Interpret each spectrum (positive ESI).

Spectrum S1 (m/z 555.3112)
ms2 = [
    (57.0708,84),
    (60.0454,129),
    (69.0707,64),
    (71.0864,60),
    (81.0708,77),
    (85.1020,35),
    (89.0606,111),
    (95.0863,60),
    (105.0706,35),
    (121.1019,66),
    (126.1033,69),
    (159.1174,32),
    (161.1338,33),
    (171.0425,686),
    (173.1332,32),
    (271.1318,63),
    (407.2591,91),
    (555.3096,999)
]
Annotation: Fragments with one fitting formula: 105.0706 C8H9+, 95.0863 C7H11+, 89.0606 C4H9O2+, 85.1020 C6H13+, 81.0708 C6H9+, 71.0864 C5H11+, 69.0707 C5H9+, 57.0708 C4H9+. Retention 7.5 min.

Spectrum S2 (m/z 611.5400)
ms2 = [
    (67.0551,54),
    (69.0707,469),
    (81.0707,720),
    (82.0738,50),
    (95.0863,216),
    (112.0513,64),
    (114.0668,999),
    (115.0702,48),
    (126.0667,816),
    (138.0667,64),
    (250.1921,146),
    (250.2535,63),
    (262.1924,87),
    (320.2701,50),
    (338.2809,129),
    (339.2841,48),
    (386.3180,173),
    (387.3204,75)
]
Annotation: Fragments with one fitting formula: 95.0863 C7H11+, 81.0707 C6H9+, 69.0707 C5H9+, 67.0551 C5H7+. Retention 7.7 min.

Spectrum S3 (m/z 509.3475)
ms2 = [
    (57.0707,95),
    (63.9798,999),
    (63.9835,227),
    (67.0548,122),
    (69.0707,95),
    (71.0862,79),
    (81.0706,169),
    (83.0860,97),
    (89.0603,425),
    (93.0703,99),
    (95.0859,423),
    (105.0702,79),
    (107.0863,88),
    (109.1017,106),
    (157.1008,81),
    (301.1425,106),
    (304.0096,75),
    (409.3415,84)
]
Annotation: Fragments with one fitting formula: 157.1008 C12H13+, 109.1017 C8H13+, 107.0863 C8H11+, 105.0702 C8H9+, 95.0859 C7H11+, 93.0703 C7H9+, 89.0603 C4H9O2+, 83.0860 C6H11+, 81.0706 C6H9+, 71.0862 C5H11+, 69.0707 C5H9+, 67.0548 C5H7+, 57.0707 C4H9+. Retention 7.4 min.

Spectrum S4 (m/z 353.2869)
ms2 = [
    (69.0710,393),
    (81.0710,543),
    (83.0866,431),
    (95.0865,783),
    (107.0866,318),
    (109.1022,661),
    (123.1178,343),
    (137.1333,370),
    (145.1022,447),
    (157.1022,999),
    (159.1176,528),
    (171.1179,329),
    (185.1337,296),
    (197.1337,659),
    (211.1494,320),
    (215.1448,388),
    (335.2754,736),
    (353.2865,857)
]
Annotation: Fragments with one fitting formula: 171.1179 C13H15+, 157.1022 C12H13+, 145.1022 C11H13+, 137.1333 C10H17+, 109.1022 C8H13+, 95.0865 C7H11+. Retention 7.8 min.

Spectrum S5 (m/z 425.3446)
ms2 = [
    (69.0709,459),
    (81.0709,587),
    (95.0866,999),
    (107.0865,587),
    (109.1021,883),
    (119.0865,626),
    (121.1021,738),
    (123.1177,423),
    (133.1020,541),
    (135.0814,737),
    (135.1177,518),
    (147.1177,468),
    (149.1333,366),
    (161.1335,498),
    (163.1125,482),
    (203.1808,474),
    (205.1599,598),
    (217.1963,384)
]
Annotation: Fragments with one fitting formula: 163.1125 C11H15O+, 161.1335 C12H17+, 149.1333 C11H17+, 135.0814 C9H11O+, 119.0865 C9H11+, 109.1021 C8H13+, 107.0865 C8H11+, 95.0866 C7H11+. Retention 7.5 min.

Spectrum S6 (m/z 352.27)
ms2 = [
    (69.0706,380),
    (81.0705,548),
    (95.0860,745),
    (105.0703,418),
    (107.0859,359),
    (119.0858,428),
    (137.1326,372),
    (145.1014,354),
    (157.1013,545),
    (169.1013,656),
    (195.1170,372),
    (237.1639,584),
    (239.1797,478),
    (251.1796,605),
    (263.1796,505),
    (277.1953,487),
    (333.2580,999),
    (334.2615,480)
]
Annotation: Fragments with one fitting formula: 145.1014 C11H13+, 137.1326 C10H17+, 119.0858 C9H11+, 107.0859 C8H11+, 105.0703 C8H9+, 95.0860 C7H11+, 81.0705 C6H9+, 69.0706 C5H9+. Retention 7.7 min.

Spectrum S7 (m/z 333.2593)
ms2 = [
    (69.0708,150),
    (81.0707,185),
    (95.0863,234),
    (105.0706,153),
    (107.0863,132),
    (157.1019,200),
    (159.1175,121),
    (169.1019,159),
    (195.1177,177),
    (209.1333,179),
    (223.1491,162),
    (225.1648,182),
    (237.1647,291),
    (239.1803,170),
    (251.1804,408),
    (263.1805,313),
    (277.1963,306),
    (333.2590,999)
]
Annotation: Fragments with one fitting formula: 169.1019 C13H13+, 159.1175 C12H15+, 157.1019 C12H13+, 107.0863 C8H11+, 105.0706 C8H9+, 95.0863 C7H11+, 81.0707 C6H9+, 69.0708 C5H9+. Retention 7.7 min.

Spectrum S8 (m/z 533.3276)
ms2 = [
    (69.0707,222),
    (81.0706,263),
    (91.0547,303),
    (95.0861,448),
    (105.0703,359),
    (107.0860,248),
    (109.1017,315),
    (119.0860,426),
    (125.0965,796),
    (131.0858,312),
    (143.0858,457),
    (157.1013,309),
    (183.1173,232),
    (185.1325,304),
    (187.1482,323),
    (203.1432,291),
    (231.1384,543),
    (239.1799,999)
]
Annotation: Fragments with one fitting formula: 157.1013 C12H13+, 143.0858 C11H11+, 131.0858 C10H11+, 125.0965 C8H13O+, 119.0860 C9H11+, 109.1017 C8H13+, 107.0860 C8H11+, 105.0703 C8H9+, 95.0861 C7H11+, 91.0547 C7H7+, 81.0706 C6H9+, 69.0707 C5H9+. Retention 7.6 min.

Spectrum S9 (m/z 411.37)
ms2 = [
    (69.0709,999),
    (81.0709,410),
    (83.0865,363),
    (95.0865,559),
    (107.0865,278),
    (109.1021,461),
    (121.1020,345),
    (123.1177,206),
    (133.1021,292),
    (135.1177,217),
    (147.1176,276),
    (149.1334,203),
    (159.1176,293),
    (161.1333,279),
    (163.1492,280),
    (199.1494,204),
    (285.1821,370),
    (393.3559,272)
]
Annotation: Fragments with one fitting formula: 163.1492 C12H19+, 161.1333 C12H17+, 159.1176 C12H15+, 149.1334 C11H17+, 109.1021 C8H13+, 107.0865 C8H11+, 95.0865 C7H11+, 83.0865 C6H11+, 81.0709 C6H9+. Retention 7.7 min.

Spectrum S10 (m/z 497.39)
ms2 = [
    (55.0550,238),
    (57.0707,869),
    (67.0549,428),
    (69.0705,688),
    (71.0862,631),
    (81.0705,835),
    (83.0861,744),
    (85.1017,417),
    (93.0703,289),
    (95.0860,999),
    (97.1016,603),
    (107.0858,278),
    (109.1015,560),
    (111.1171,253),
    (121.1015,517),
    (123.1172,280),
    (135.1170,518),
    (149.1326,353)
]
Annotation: Fragments with one fitting formula: 149.1326 C11H17+, 111.1171 C8H15+, 109.1015 C8H13+, 107.0858 C8H11+, 97.1016 C7H13+, 95.0860 C7H11+, 93.0703 C7H9+, 85.1017 C6H13+, 83.0861 C6H11+, 81.0705 C6H9+, 71.0862 C5H11+, 69.0705 C5H9+, 67.0549 C5H7+, 57.0707 C4H9+, 55.0550 C4H7+. Retention 8.0 min.

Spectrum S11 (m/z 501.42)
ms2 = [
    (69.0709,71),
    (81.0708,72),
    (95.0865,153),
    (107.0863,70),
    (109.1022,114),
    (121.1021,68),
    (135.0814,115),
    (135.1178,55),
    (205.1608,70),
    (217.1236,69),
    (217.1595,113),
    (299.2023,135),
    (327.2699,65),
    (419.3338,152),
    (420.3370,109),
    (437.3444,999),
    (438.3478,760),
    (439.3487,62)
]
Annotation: Fragments with one fitting formula: 135.0814 C9H11O+, 109.1022 C8H13+, 107.0863 C8H11+, 95.0865 C7H11+, 81.0708 C6H9+, 69.0709 C5H9+. Retention 8.0 min.

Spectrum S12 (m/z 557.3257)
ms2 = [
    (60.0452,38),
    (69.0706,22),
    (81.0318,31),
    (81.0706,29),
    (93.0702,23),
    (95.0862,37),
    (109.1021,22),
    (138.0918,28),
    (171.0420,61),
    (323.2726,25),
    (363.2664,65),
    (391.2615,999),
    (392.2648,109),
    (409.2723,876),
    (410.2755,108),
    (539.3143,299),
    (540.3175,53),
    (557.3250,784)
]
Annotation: Unassigned. Retention 7.7 min.

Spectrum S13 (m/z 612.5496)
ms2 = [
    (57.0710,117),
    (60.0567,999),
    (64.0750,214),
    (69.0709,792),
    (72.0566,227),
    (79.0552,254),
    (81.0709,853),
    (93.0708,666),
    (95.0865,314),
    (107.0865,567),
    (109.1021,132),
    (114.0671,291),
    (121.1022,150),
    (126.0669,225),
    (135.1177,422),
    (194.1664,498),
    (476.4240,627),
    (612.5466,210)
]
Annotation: Fragments with one fitting formula: 109.1021 C8H13+, 107.0865 C8H11+, 95.0865 C7H11+, 93.0708 C7H9+, 81.0709 C6H9+, 79.0552 C6H7+, 69.0709 C5H9+. Retention 7.7 min.

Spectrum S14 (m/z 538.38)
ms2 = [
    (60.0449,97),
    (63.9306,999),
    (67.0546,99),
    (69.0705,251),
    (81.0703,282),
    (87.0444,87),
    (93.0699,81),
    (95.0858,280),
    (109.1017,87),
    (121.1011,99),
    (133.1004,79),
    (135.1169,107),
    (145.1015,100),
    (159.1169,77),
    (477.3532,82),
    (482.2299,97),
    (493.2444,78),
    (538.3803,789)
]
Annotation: Tentative composition C31H53O7+. What was isolated is the M+1 isotope of that ion. Retention 8.0 min.

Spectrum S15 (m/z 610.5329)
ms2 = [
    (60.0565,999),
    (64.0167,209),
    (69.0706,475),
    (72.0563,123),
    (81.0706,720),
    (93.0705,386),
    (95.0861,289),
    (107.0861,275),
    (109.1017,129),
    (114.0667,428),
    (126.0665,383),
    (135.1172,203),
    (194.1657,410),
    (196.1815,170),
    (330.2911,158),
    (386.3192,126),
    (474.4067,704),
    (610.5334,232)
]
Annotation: Fragments with one fitting formula: 109.1017 C8H13+, 107.0861 C8H11+, 95.0861 C7H11+, 93.0705 C7H9+, 81.0706 C6H9+, 69.0706 C5H9+. Retention 7.5 min.

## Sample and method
Species: Euphorbiaceae
MS platform: Q-Exactive Plus
Preparation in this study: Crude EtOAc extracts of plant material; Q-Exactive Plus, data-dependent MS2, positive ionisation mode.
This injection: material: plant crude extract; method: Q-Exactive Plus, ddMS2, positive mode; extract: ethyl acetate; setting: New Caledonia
Data set: New Caledonian Euphorbiaceae part1
